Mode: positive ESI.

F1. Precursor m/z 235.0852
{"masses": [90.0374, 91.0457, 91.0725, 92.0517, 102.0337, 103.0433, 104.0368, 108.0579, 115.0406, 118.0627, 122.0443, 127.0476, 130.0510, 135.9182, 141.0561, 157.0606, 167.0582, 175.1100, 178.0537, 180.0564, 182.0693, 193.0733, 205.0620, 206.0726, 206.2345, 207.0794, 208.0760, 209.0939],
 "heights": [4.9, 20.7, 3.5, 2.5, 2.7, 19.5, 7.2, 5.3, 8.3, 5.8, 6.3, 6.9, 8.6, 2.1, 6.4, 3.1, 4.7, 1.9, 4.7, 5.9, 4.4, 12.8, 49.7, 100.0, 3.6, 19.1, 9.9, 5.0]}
Composition C15H11N2O+; not identified further. A better scan would help confirm this. RT 86 s.

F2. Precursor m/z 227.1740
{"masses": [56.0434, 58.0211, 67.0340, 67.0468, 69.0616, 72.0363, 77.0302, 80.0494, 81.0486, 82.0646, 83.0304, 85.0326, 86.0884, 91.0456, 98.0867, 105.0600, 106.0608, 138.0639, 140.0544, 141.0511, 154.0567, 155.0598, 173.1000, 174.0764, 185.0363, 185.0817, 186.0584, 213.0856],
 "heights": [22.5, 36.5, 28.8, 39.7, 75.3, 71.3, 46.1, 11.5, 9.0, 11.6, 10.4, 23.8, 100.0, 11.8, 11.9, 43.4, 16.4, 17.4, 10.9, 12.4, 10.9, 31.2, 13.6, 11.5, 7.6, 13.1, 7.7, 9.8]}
Tentative composition C12H23N2O2+. A better scan would help confirm this. Much of the strong signal is not assigned to this ion. RT 87 s.

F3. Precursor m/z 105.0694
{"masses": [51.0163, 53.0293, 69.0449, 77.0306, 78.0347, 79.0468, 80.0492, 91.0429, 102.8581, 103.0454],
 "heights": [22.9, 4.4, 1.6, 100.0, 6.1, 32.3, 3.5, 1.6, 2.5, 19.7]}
Tentative composition C8H9+. A better scan would help confirm this. Much of the strong signal is not assigned to this ion. RT 88 s.

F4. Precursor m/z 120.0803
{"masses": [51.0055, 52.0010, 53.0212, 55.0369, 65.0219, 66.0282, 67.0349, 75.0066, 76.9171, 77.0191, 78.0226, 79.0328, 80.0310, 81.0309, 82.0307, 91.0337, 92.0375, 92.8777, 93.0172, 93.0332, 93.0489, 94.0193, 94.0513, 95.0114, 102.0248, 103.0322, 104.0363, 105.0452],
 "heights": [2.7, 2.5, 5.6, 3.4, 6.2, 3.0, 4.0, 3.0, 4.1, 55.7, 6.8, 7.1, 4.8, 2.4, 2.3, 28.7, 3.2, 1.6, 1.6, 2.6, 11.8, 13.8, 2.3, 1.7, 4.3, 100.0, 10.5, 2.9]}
Composition C8H10N+; not identified further. A better scan would help confirm this. Much of the strong signal is not assigned to this ion. RT 92 s.

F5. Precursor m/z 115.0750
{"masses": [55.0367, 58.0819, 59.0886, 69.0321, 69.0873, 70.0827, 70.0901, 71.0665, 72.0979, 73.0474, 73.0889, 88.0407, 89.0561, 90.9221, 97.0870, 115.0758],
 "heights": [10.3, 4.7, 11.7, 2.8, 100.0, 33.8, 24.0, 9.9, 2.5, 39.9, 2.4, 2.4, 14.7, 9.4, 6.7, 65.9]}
Composition C6H11O2+; not identified further. A better scan would help confirm this. Much of the strong signal is not assigned to this ion. RT 98 s.

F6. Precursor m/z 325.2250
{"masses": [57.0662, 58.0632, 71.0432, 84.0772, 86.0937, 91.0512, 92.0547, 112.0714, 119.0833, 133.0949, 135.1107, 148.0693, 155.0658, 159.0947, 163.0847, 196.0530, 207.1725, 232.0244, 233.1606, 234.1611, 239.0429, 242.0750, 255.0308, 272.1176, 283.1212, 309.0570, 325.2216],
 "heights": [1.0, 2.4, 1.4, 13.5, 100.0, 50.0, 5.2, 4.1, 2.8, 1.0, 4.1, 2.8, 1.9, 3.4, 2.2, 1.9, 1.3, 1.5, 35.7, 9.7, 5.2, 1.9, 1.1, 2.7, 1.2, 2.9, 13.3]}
Tentative composition C21H29N2O+. A better scan would help confirm this. Much of the strong signal is not assigned to this ion. RT 101 s.

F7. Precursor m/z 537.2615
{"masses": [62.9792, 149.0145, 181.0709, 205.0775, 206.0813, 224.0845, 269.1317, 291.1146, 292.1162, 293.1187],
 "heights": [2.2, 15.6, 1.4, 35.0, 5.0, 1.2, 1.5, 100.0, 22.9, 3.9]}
Candidate ion formulas, none certain: C27H41N2O7S+ (score 0.08, explains 96%). RT 103 s.

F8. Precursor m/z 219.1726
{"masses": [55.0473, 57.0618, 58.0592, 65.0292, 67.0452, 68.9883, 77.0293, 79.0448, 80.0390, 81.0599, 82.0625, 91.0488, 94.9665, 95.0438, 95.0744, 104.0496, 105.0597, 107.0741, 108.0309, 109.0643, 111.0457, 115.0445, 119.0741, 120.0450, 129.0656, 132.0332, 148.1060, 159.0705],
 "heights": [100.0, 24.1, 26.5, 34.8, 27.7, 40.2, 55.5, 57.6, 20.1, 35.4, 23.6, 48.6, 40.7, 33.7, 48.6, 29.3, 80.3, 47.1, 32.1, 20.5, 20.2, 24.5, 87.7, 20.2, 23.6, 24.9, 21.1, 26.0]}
Tentative composition C15H23O+. A better scan would help confirm this. Much of the strong signal is not assigned to this ion. RT 107 s.

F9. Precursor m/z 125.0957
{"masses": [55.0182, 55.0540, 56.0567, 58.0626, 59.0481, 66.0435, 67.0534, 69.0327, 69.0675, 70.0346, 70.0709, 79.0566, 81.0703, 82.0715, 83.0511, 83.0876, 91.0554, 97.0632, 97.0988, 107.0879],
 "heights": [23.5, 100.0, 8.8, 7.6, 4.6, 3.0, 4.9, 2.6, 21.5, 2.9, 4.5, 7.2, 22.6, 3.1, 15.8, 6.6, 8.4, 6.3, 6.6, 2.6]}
Composition C8H13O+; not identified further. A better scan would help confirm this. Confidence 0.97. RT 115 s.
Annotated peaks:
  55.0182 C3H3O+ (loss of C5H10)
  55.0540 C4H7+ (loss of C4H6O)
  59.0481 C3H7O+ (loss of C5H6)
  67.0534 C5H7+ (loss of C3H6O)
  81.0703 C6H9+ (loss of C2H4O)
  91.0554 C7H7+ (loss of CH6O)
  97.0632 C6H9O+ (loss of C2H4)
Possible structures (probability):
  0.23 gamma-Octanolactone, CCCCC1CCC(=O)O1 as [M+H-H2O]+
  0.06 CCCC1CCCC(=O)O1 as [M+H-H2O]+
  0.04 2,6-Octadienal, CC=CCCC=CC=O as [M+H]+
  0.67 something else

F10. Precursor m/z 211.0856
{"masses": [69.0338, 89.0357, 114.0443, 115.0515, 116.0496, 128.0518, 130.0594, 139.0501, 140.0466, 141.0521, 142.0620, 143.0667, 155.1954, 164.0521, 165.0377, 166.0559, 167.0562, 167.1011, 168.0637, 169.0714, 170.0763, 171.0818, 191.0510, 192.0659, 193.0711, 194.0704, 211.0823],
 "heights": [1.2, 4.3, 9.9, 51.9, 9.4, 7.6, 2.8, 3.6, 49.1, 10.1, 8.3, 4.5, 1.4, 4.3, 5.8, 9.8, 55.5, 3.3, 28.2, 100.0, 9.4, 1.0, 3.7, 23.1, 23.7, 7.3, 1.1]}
Composition C13H11N2O+; not identified further. A better scan would help confirm this. Much of the strong signal is not assigned to this ion. RT 117 s.

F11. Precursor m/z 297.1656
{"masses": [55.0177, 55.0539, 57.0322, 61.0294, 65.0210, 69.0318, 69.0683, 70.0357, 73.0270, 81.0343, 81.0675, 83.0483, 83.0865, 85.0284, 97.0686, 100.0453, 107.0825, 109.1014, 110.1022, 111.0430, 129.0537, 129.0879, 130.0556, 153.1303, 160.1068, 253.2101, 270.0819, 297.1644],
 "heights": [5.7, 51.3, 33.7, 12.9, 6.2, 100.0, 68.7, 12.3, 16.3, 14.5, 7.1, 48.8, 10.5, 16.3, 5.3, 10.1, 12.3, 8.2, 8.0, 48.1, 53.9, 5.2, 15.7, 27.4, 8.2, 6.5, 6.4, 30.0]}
Small ions: 109.1014 C8H13+, 85.0284 C4H5O2+, 83.0865 C6H11+, 73.0270 C3H5O2+, 69.0683 C5H9+, 61.0294 C2H5O2+, 57.0322 C3H5O+, 55.0539 C4H7+, 55.0177 C3H3O+. Candidate ion formulas, none certain: C16H25O5+ (score 0.17, explains 75%). RT 120 s.

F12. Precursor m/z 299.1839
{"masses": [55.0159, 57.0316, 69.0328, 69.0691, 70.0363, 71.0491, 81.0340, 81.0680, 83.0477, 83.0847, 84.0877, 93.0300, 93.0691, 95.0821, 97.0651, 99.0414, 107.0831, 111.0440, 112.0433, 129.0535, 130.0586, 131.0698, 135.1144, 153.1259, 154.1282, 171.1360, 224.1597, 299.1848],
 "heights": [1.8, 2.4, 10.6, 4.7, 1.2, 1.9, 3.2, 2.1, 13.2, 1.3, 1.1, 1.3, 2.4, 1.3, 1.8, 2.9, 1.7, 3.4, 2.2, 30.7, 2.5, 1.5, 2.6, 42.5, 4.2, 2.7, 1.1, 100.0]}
C16H27O5+; most likely C16H26O5 as [M+H]+. No structure assigned. Confidence 0.73. RT 123 s.
Annotated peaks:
  69.0328 C4H5O+
  69.0691 C5H9+
  71.0491 C4H7O+
  81.0340 C5H5O+
  81.0680 C6H9+
  83.0477 C5H7O+
  93.0691 C7H9+
  97.0651 C6H9O+
  111.0440 C6H7O2+ (loss of C10H20O3)
  129.0535 C6H9O3+ (loss of C10H18O2)
  153.1259 C10H17O+ (loss of C6H10O4)
  171.1360 C10H19O2+ (loss of C6H8O3)
  299.1848 precursor
Possible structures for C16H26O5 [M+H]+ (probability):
  0.11 CCCCCCCC=CC(=O)OC1COC2C(O)COC12 (in silico)
  0.89 something else

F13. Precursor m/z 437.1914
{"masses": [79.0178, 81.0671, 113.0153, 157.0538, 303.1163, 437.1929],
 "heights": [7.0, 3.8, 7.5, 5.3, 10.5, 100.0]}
C24H30NaO6+; most likely C24H30O6 as [M+Na]+. No structure assigned. Another ion of the same compound would help confirm this. Confidence 0.71. RT 128 s.
Annotated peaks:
  79.0178 C5H3O+
  437.1929 precursor

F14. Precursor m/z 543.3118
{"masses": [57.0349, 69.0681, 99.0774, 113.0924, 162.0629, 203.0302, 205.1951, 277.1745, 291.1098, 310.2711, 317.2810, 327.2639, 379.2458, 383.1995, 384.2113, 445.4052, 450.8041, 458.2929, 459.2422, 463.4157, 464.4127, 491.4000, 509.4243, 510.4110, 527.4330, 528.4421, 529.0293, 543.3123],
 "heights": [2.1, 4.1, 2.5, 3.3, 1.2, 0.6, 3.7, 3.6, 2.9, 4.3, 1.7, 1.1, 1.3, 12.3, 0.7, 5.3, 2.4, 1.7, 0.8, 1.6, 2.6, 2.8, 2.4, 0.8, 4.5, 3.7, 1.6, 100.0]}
Small ions: 69.0681 C5H9+, 57.0349 C3H5O+. RT 131 s.

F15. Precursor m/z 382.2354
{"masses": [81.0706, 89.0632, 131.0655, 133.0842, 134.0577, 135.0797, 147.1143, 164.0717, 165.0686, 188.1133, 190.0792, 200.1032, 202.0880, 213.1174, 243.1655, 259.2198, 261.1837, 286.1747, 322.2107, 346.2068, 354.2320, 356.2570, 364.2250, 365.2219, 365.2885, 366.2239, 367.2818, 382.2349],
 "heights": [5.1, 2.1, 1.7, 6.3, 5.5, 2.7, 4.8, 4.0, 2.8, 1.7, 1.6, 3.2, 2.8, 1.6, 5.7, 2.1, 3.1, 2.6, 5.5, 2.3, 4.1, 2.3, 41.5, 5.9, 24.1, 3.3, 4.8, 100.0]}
Tentative composition C24H32NO3+. A better scan would help confirm this. RT 135 s.

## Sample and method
Species: Antarctic bacteria
Instrument: Agilent QTOF
Project: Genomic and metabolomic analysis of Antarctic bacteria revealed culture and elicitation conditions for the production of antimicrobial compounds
